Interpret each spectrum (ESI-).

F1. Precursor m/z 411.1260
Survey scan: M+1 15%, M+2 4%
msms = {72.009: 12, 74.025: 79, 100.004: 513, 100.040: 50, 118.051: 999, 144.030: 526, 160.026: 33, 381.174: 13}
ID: Likely N6-Threonylcarbamoyladenosine, CC(O)C(NC(=O)Nc1ncnc2c1ncn2C1OC(CO)C(O)C1O)C(=O)O (C15H20N6O8, [M-H]-). Class: Purine nucleosides. (p = 0.86). RT 188 s. Energy setting: 30.
Possible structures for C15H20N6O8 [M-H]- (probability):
- 86% N6-Threonylcarbamoyladenosine, CC(O)C(NC(=O)Nc1ncnc2c1ncn2C1OC(CO)C(O)C1O)C(=O)O
- 14% not listed
Fragment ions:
- 74.025 = C2H4NO2- glycinate
- 100.004 = C3H2NO3-
- 100.040 = C4H6NO2-
- 118.051 = C4H8NO3-
- 144.030 = C5H6NO4-

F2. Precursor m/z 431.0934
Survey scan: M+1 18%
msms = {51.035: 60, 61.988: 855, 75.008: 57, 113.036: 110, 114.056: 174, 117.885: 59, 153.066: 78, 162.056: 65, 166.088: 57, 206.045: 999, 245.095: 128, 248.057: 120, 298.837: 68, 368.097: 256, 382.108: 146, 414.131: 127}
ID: No confident formula. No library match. RT 189 s. Energy setting: 30.

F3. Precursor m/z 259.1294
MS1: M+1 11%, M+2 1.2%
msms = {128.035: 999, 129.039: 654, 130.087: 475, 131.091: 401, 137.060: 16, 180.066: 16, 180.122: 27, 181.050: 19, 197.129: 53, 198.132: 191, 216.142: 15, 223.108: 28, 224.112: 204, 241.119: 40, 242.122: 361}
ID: Ion C11H19N2O5-, likely [M-H]- of C11H20N2O5; structure open. Much of the strong signal is not assigned to this ion. RT 189 s. Energy setting: 30.

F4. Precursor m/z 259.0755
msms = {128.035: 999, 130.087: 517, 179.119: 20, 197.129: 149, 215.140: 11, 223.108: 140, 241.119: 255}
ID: Tentatively PyroGlu-Met, CSCCC(NC(=O)C1CCC(=O)N1)C(=O)O or a related isomer (C10H16N2O4S, [M-H]-). Class: Carboxylic acids and derivatives. This scan alone may not settle the call. (p = 0.66) The spectrum may be mixed. RT 190 s. Energy setting: 30.
Possible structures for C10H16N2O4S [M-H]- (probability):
- 66% PyroGlu-Met, CSCCC(NC(=O)C1CCC(=O)N1)C(=O)O
- 34% not listed
Fragment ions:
- 128.035 = C5H6NO3-
- 130.087 = C6H12NO2-

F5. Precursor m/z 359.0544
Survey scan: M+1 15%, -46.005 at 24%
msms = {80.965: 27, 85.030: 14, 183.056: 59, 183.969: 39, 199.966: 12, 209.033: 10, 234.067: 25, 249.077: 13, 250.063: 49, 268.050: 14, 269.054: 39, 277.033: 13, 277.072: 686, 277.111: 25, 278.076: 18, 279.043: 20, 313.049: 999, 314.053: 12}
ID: Mass differences fit CH2O2 to 313.049. Candidate ion formulas, none certain: C15H12N4O5P- 0.17. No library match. RT 191 s. Energy setting: 30.

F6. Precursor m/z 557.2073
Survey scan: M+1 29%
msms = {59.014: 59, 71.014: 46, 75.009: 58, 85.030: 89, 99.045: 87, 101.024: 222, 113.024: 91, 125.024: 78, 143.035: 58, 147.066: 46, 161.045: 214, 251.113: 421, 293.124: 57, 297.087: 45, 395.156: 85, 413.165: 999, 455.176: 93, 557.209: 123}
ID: Ion C22H37O16-, likely [M-H]- of C22H38O16; structure open. Class: Saccharolipids. (p = 0.84). RT 191 s. Energy setting: 30.
Fragment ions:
- 59.014 = C2H3O2-
- 71.014 = C3H3O2-
- 75.009 = C2H3O3-
- 85.030 = C4H5O2-
- 99.045 = C5H7O2-
- 101.024 = C4H5O3-
- 113.024 = C5H5O3-
- 125.024 = C6H5O3-
- 143.035 = C6H7O4-
- 147.066 = C6H11O4-
- 161.045 = C6H9O5-
- 251.113 = C10H19O7-
- 293.124 = C12H21O8-
- 395.156 = C16H27O11-
- 413.165 = C16H29O12-
- 455.176 = C18H31O13-
- 557.209 = precursor

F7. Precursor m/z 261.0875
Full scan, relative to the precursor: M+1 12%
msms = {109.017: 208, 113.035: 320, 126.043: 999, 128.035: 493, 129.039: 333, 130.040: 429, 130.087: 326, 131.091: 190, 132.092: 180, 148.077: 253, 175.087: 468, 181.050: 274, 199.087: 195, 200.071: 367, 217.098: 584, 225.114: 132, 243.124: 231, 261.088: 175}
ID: Ion C13H13N2O4-, likely [M-H]- of C13H14N2O4; structure open. Class: Carboxylic acids and derivatives. (p = 0.76). RT 191 s. Energy setting: 30.
Possible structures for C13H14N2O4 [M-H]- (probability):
- 38% O=C(O)CC1NC(=O)C(Cc2ccccc2)NC1=O
- 6% 2-(3-amino-2,5-dioxopyrrolidin-1-yl)-3-phenylpropanoic acid, NC1CC(=O)N(C(Cc2ccccc2)C(=O)O)C1=O
- 56% not listed
Fragment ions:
- 109.017 = C5H3NO2-•
- 113.035 = C4H5N2O2-
- 126.043 = C5H6N2O2-•
- 128.035 = C5H6NO3-
- 148.077 = C9H10NO-
- 175.087 = C10H11N2O- (loss of C3H2O3)
- 181.050 = C9H9O4- (loss of C4H4N2)
- 199.087 = C12H11N2O- (loss of CH2O3)
- 200.071 = C12H10NO2- (loss of CH3NO2)
- 217.098 = C12H13N2O2- (loss of CO2)
- 261.088 = precursor

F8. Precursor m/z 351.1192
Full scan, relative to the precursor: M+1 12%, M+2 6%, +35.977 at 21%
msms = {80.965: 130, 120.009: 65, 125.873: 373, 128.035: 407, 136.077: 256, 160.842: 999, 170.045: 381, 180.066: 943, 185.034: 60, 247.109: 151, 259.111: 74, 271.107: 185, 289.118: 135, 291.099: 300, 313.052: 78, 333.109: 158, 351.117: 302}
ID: The ion is C16H19N2O7-. Class: Carboxylic acids and derivatives. (p = 1.00). RT 193 s. Energy setting: 30.
Fragment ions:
- 128.035 = C5H6NO3-
- 136.077 = C8H10NO-
- 170.045 = C7H8NO4-
- 180.066 = C9H10NO3-
- 289.118 = C15H17N2O4- (loss of CH2O3)
- 291.099 = C14H15N2O5- (loss of C2H4O2)
- 333.109 = C16H17N2O6- (loss of H2O)
- 351.117 = precursor

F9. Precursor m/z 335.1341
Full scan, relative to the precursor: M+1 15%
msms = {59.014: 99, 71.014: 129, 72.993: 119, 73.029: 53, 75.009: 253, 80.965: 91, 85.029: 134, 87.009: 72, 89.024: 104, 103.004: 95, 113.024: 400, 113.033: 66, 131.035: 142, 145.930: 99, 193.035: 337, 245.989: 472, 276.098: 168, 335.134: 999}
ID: Ion C14H23O9-, likely [M-H]- of C14H24O9; structure open. (p = 0.95). RT 193 s. Energy setting: 30.
Fragment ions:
- 59.014 = C2H3O2-
- 71.014 = C3H3O2-
- 72.993 = C2HO3-
- 73.029 = C3H5O2-
- 75.009 = C2H3O3-
- 85.029 = C4H5O2-
- 87.009 = C3H3O3-
- 89.024 = C3H5O3-
- 103.004 = C3H3O4-
- 113.024 = C5H5O3-
- 131.035 = C5H7O4-
- 193.035 = C6H9O7-
- 335.134 = precursor

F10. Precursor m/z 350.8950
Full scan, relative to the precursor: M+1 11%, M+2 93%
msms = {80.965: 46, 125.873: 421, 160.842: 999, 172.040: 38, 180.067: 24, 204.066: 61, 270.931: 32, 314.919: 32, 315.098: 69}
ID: Likely inorganic or metal-containing ion. (p = 0.80). RT 194 s. Energy setting: 30.

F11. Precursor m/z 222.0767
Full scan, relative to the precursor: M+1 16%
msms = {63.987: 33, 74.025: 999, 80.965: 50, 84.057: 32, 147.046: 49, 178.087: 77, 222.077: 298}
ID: Likely 2-[3-(4-hydroxyphenyl)propanoylamino]acetic acid, O=C(O)CNC(=O)CCc1ccc(O)cc1 (C11H13NO4, [M-H]-). Class: Carboxylic acids and derivatives. (p = 0.77). RT 198 s. Energy setting: 30.
Possible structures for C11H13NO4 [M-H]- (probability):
- 77% 2-[3-(4-hydroxyphenyl)propanoylamino]acetic acid, O=C(O)CNC(=O)CCc1ccc(O)cc1
- 23% not listed
Fragment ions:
- 74.025 = C2H4NO2- glycinate
- 147.046 = C9H7O2- (loss of C2H5NO2)
- 178.087 = C10H12NO2- (loss of CO2)
- 222.077 = precursor

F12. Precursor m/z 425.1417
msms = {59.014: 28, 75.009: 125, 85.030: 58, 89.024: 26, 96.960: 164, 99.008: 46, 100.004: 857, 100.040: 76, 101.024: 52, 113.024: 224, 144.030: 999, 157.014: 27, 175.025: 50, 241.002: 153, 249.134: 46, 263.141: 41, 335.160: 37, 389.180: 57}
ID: The ion is C18H26NaO10-. This ion alone may not settle the call. Much of the strong signal is not assigned to this ion. The spectrum may be mixed. RT 198 s. Energy setting: 30.

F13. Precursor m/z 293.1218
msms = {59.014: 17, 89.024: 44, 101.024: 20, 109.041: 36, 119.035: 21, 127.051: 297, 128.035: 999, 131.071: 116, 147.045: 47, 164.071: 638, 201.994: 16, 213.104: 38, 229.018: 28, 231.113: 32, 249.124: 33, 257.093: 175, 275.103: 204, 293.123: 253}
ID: No confident formula. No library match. The spectrum may be mixed. RT 198 s. Energy setting: 30.

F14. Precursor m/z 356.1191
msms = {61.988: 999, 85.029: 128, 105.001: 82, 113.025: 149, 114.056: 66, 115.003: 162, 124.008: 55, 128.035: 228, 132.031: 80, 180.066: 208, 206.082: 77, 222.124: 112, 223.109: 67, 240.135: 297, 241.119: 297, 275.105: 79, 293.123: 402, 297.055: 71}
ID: No confident formula. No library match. The spectrum may be mixed. RT 198 s. Energy setting: 30.

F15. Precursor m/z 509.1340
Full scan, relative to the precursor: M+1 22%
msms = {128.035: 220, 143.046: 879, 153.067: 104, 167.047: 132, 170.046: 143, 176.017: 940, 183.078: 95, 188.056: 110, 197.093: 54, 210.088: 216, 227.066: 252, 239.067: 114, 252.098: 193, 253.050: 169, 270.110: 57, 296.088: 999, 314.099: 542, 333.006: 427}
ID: No confident formula. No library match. RT 199 s. Energy setting: 30.

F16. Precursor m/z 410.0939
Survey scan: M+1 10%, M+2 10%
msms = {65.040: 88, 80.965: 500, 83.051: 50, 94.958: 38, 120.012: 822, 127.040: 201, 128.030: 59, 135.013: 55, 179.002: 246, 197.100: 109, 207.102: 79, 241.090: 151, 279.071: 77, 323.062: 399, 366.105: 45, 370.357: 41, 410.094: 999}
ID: Candidate ion formulas, none certain: C15H24NO8S2- 0.19. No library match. RT 200 s. Energy setting: 30.

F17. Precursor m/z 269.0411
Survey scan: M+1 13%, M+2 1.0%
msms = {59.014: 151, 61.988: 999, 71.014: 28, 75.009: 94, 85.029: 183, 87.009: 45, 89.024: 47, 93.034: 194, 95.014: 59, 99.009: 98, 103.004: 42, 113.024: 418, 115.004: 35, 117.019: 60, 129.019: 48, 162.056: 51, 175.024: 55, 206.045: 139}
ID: Best ion formula, uncertain: C10H9N2O7-. This scan alone may not settle the call. (p = 0.87). RT 201 s. Energy setting: 30.
Fragment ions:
- 59.014 = C2H3O2-
- 75.009 = C2H3O3-
- 85.029 = C4H5O2-
- 87.009 = C3H3O3-
- 89.024 = C3H5O3-
- 93.034 = C6H5O-
- 95.014 = C5H3O2-
- 99.009 = C4H3O3-
- 103.004 = C3H3O4-
- 113.024 = C5H5O3-
- 117.019 = C4H5O4-
- 129.019 = C5H5O4-
- 162.056 = C9H8NO2-
- 175.024 = C6H7O6- (loss of C4H2N2O)

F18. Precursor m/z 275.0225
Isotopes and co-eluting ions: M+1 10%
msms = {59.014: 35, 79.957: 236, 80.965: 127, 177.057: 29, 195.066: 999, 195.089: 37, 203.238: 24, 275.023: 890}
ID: Tentatively Dihydro-ferulic acid sulfate, COc1cc(CCC(=O)O)ccc1OS(=O)(=O)O (C10H12O7S, [M-H]-). Class: Phenylpropanoic acids. (p = 0.56). RT 203 s. Energy setting: 30.
Possible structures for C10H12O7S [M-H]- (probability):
- 56% Dihydro-ferulic acid sulfate, COc1cc(CCC(=O)O)ccc1OS(=O)(=O)O
- 44% not listed
Fragment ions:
- 80.965 = HO3S-
- 195.066 = C10H11O4- (loss of SO3)
- 275.023 = precursor

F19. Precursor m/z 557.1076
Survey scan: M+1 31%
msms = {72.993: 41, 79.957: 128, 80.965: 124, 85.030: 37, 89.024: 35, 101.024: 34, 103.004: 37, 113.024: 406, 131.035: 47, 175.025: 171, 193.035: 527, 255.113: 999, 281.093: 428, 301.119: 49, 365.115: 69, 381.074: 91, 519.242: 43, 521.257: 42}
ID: Candidate ion formulas, none certain: C22H25N2O13S- 0.34. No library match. RT 203 s. Energy setting: 30.

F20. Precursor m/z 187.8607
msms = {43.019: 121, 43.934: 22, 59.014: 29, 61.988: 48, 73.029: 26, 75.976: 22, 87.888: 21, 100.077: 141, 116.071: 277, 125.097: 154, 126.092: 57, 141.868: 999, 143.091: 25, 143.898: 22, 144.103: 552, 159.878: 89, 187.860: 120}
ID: Likely inorganic or metal-containing ion. This scan alone may not settle the call. (p = 0.78) The spectrum may be mixed. RT 204 s. Energy setting: 30.

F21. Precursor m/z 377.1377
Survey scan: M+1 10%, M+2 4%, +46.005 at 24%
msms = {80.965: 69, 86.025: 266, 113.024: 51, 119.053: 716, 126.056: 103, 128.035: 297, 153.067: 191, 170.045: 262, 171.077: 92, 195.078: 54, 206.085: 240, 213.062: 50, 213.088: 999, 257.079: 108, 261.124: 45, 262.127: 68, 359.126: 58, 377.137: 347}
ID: Best ion formula, uncertain: C15H25N2O7S-. (p = 0.51). RT 206 s. Energy setting: 30.
Fragment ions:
- 80.965 = HO3S-
- 86.025 = C3H4NO2-
- 113.024 = C5H5O3-
- 119.053 = C5H11OS-
- 126.056 = C6H8NO2-
- 128.035 = C5H6NO3-
- 153.067 = C7H9N2O2-
- 170.045 = C7H8NO4-
- 171.077 = C7H11N2O3-
- 195.078 = C9H11N2O3-
- 206.085 = C8H16NO3S-
- 213.088 = C9H13N2O4-
- 261.124 = C14H17N2O3-
- 359.126 = C15H23N2O6S- (loss of H2O)
- 377.137 = precursor

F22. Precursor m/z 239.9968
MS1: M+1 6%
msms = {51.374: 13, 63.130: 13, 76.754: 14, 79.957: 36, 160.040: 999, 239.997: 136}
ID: Ion C9H6NO5S-, likely [M-H]- of C9H7NO5S; structure open. (p = 1.00). RT 206 s. Energy setting: 30.
Possible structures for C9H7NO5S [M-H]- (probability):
- 15% (8-hydroxyquinolin-5-yl) hydrogen sulfate, O=S(=O)(O)Oc1ccc(O)c2ncccc12
- 5% 2,8-Quinolinediol 2-sulfate, O=S(=O)(O)Oc1ccc2cccc(O)c2n1
- 80% not listed
Fragment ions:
- 160.040 = C9H6NO2- (loss of SO3)
- 239.997 = precursor

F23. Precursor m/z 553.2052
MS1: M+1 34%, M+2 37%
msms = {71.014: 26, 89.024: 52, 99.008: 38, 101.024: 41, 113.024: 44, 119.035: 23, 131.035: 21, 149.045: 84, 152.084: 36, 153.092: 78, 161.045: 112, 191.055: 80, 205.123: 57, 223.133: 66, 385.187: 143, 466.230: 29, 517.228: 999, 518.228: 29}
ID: Mass differences fit HCl to 517.228. No confident formula. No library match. RT 208 s. Energy setting: 30.

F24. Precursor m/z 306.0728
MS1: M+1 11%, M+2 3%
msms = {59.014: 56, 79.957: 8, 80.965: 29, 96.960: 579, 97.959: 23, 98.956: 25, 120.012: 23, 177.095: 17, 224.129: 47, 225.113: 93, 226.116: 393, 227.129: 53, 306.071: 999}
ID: Ion C12H17O7S-, likely [M-H]- of C12H18O7S; structure open. The selected precursor is its M+1 isotope peak. (p = 0.92). RT 209 s. Energy setting: 30.

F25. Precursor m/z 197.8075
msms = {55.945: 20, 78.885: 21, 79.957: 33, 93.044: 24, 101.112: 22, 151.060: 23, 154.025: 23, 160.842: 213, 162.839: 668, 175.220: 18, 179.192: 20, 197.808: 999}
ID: Likely inorganic or metal-containing ion. (p = 0.80). RT 209 s. Energy setting: 30.

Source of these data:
Source: Mus musculus
Instrument: Thermo Orbitrap Exploris 120
Extract: 80% methanol-water
Material: ileal contents
Treatment: sodium fluoride (gavage)
Dose: 24 mg/kg
Time: 8 weeks
Strain: C57BL/6J
Dataset: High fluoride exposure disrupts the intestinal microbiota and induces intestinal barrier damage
